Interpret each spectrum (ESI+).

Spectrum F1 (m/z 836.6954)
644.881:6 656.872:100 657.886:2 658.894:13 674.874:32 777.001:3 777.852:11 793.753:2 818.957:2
Tentative composition C50H94NO8+. This scan alone may not settle the call. Some main peaks are unassigned, so the spectrum may be mixed. Observed at 63.4 min.

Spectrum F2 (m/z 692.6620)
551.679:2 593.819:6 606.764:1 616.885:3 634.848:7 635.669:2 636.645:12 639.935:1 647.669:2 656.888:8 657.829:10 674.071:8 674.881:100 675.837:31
Reads as inorganic or metal-containing ion. This scan alone may not settle the call. Observed at 63.4 min.

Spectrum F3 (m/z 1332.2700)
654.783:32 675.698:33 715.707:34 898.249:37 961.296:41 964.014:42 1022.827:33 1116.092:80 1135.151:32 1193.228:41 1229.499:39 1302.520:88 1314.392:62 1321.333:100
Tentative composition C84H167N2O8+. Another ion of the same compound would help confirm this. Observed at 63.3 min.

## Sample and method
Sample origin: Homo sapiens
MS platform: LTQ Orbitrap Velos
Study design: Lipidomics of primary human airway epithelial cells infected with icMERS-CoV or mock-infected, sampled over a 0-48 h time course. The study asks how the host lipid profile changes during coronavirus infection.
Time: 48 h
Material: primary human airway epithelial cells
Treatment: icMERS-CoV infection
Method: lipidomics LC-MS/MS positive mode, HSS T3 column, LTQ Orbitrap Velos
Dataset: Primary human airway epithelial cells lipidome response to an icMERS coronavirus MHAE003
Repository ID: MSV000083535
